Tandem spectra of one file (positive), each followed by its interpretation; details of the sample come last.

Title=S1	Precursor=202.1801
  202.1797 100 [C11H24NO2+ (precursor)]
  174.1853 34 [C10H24NO+ (CO lost)]
  184.1670 13
  156.1741 5 [C10H22N+ (CH2O2 lost)]
  175.1890 2
  185.1726 1
$$$$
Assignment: Likely formula C11H23NO2 ([M+H]+, ion C11H24NO2+). This scan alone may not settle the call. RT 4.3 min.

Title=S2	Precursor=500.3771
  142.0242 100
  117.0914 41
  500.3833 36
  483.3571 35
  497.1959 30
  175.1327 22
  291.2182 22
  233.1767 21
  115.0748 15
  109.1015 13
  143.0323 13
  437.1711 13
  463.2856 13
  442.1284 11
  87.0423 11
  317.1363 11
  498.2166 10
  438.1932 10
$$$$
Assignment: Best ion formula, uncertain: C24H54NO9+. This scan alone may not settle the call. RT 4.3 min.

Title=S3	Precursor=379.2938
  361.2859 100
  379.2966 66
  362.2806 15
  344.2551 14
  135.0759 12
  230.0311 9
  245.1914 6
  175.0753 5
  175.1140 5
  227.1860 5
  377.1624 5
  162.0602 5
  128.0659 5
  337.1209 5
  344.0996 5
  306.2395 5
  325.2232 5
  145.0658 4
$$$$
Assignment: Best ion formula, uncertain: C22H39N2O3+. This scan alone may not settle the call. RT 4.4 min.

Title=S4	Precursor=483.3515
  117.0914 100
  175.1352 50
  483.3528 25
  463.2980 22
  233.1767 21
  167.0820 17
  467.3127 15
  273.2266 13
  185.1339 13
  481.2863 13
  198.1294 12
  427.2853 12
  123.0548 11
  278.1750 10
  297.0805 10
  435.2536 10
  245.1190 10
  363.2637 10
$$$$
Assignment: [M+H]+ of C24H50O9; probably PPG (8), CC(O)COC(C)COC(C)COC(C)COC(C)COC(C)COC(C)COC(C)CO or a near isomer. RT 4.4 min.

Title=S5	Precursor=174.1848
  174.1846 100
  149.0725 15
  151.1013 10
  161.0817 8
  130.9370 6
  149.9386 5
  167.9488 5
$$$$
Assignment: Best ion formula, uncertain: C10H24NO+. RT 4.4 min.

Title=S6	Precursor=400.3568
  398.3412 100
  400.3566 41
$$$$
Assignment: Composition C27H46NO+; not identified further. This scan alone may not settle the call. RT 4.4 min.

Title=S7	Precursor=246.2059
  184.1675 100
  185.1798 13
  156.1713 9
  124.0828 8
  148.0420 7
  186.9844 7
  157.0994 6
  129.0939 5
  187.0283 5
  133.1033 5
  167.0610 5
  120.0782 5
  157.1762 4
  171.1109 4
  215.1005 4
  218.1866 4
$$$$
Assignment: Best ion formula, uncertain: C13H28NO3+. This scan alone may not settle the call. Much of the strong signal is not assigned to this ion. RT 4.4 min.

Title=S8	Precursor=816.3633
  385.0912 100 [C20H17O8+]
  816.3664 74 [C38H58NO18+ (precursor)]
  429.1160 35 [C22H21O9+]
  193.0523 24 [C13H7NO+•]
  473.1391 18
  813.3004 17
  386.1012 15 [C23H16NO5+]
  237.0748 14 [C12H13O5+]
  799.3381 14 [C38H55O18+ (NH3 lost)]
  430.1155 12
  131.0859 11 [C10H11+]
  474.1458 10 [C16H28NO15+]
  89.0592 10 [C4H9O2+]
  811.0126 9
  360.0839 8
  370.1571 8 [C28H20N+]
  177.1069 8
  753.0510 8
$$$$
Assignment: Best ion formula, uncertain: C38H58NO18+. RT 4.4 min.

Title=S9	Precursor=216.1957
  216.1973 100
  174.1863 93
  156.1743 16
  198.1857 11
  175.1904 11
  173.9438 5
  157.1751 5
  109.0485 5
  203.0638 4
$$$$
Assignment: Losses from the precursor: H2O to 198.1857, C2H4O2 to 156.1743. By mass alone: 156.1743 C10H22N+. RT 4.5 min.

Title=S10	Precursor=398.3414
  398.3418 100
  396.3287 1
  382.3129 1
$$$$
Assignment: Composition C27H44NO+; not identified further. This scan alone may not settle the call. RT 4.5 min.

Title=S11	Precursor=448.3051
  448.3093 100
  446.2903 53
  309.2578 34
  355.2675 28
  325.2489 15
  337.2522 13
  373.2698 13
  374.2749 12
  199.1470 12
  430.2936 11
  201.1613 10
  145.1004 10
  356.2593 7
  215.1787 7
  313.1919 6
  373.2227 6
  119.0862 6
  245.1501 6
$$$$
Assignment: Losses from the precursor: H2O to 430.2936. By mass alone: 145.1004 C11H13+. RT 4.5 min.

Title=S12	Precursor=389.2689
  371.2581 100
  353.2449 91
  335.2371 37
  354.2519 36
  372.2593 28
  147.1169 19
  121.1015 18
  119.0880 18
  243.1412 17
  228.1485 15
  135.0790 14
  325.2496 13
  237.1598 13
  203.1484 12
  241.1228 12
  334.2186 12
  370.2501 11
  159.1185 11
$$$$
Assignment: Likely formula C24H36O4 ([M+H]+, ion C24H37O4+). RT 4.5 min.

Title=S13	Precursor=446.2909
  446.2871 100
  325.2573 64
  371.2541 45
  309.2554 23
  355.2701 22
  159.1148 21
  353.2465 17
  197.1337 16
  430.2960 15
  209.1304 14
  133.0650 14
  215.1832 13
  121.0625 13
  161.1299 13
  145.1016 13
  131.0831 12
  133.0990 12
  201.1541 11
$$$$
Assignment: Composition C26H40NO5+; not identified further. This scan alone may not settle the call. RT 4.5 min.

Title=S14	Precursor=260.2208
  198.1846 100 [C12H24NO+ (C2H6O2 lost)]
  199.1985 22
  156.1750 19 [C10H22N+]
  86.0593 17 [C4H8NO+]
  218.2172 14
  113.0563 13
  241.2840 12
  223.0523 10
  242.1879 10
  163.0615 10
  191.0699 10
  202.0972 10
  250.1989 10
  106.0870 9 [C4H12NO2+]
  223.0259 9
  99.9851 8
  187.0510 7
  203.9987 7
$$$$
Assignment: Likely formula C14H29NO3 ([M+H]+, ion C14H30NO3+). This scan alone may not settle the call. RT 4.5 min.
Candidates for C14H29NO3 [M+H]+, with the chance of each: 0.14 N-[2-(2-hydroxyethoxy)ethyl]decanamide, CCCCCCCCCC(=O)NCCOCCO; 0.05 N-[2-(2-hydroxyethoxy)ethyl]-N-octylacetamide, CCCCCCCCN(CCOCCO)C(C)=O; 0.04 N-[3-(2-hydroxyethoxy)propyl]nonanamide, CCCCCCCCC(=O)NCCCOCCO; 0.77 something else

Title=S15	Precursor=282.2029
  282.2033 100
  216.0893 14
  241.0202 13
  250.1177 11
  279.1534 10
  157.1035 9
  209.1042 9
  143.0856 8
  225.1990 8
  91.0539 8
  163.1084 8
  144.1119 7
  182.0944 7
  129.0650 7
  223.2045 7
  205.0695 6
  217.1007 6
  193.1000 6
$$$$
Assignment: Best ion formula, uncertain: C14H29NNaO3+. This ion alone may not settle the call. RT 4.5 min.

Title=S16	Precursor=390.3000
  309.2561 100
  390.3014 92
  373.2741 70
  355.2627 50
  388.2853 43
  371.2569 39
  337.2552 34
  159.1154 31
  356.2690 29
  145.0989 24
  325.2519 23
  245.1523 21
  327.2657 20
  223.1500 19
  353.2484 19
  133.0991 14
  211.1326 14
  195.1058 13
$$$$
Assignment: Composition C24H40NO3+; not identified further. RT 4.6 min.

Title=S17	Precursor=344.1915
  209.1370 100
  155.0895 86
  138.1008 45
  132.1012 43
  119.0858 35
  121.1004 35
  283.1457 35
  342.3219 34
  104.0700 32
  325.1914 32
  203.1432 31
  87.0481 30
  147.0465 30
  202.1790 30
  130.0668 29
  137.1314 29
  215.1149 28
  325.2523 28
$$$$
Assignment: By mass alone: 121.1004 C9H13+, 119.0858 C9H11+, 104.0700 C4H10NO2+. RT 4.6 min.

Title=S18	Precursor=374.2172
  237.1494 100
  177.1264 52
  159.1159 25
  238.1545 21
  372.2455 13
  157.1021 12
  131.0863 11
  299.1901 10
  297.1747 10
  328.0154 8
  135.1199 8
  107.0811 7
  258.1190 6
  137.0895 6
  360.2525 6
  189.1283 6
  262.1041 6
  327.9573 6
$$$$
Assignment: Composition C18H32NO7+; not identified further. RT 4.6 min.

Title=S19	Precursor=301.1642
  121.1003 100 [C9H13+]
  93.0689 27 [C7H9+]
  121.0679 13
  211.2107 13
  139.1023 11
  254.1363 11
  260.1161 10
  240.1599 10
  195.0166 9
  193.1271 9
  79.0566 9
  129.0676 9
  248.1634 9
  117.0332 8 [C8H5O+]
  94.0753 7
  285.1862 7
  299.0540 7
  119.0867 7
$$$$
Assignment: Best ion formula, uncertain: C15H25O6+. RT 4.6 min.

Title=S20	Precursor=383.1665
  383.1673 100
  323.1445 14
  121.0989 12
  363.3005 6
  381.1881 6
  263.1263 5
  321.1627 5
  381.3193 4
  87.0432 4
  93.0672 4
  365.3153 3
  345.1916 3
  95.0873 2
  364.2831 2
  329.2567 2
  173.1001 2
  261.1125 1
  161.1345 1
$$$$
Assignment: Best ion formula, uncertain: C17H28NaO8+. RT 4.6 min.

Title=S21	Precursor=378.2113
  121.1009 100 [C9H13+]
  301.1637 65 [C15H25O6+ (C2H7NO2 lost)]
  361.2852 32
  319.1537 16
  241.1471 14
  237.1458 11
  362.2772 9
  79.0534 9 [C6H7+]
  93.0713 9
  239.1707 8
  299.1829 7
  302.1722 6
  122.1047 6
  344.2620 6
  163.1098 5
  181.1198 5
  345.2597 5
  302.2157 4
$$$$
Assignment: Best ion formula, uncertain: C17H32NO8+. This scan alone may not settle the call. RT 4.6 min.
Candidates for C17H28O8 [M+NH4]+, with the chance of each: 0.10 C=CC(C)(CCC=C(C)C(=O)OC)OC1OC(CO)C(O)C(O)C1O; 0.03 [5-acetyloxy-3,3-bis(2-acetyloxyethyl)pentyl] acetate, CC(=O)OCCC(CCOC(C)=O)(CCOC(C)=O)CCOC(C)=O; 0.87 something else

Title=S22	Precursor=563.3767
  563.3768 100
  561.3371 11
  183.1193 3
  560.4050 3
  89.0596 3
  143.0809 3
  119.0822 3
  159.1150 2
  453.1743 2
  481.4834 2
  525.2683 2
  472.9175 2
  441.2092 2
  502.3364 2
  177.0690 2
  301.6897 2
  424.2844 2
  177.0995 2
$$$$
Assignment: Composition C27H56NaO10+; not identified further. This ion alone may not settle the call. RT 4.7 min.

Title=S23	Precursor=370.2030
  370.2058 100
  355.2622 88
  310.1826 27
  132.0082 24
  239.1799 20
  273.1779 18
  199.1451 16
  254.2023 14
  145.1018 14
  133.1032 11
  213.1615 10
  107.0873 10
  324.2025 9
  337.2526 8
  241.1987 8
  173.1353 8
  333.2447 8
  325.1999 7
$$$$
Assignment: Best ion formula, uncertain: C19H32NO4S+. This scan alone may not settle the call. RT 4.7 min.

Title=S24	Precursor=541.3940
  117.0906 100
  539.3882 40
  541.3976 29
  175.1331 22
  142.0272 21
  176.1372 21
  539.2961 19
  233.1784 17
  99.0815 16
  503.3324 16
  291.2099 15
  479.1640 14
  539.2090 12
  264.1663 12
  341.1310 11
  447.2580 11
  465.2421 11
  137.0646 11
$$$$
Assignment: Likely PPG (9), CC(O)COC(C)COC(C)COC(C)COC(C)COC(C)COC(C)COC(C)COC(C)CO (C27H56O10, [M+H]+). RT 4.7 min.

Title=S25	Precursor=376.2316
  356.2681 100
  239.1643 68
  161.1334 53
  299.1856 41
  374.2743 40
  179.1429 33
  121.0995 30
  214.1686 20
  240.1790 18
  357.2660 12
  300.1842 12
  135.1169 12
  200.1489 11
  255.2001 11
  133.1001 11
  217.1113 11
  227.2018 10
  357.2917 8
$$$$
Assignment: Best ion formula, uncertain: C18H34NO7+. This scan alone may not settle the call. RT 4.7 min.

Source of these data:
Organism or sample type: Homo sapiens
Acquired on: maXis impact HD
Study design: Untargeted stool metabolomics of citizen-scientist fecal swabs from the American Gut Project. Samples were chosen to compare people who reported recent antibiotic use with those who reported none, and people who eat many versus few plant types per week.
Material: stool (fecal swab)
Extract: 90% ethanol-water
Method: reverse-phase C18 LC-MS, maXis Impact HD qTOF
Dataset: American Gut Phase 1 - Metabolomics
MassIVE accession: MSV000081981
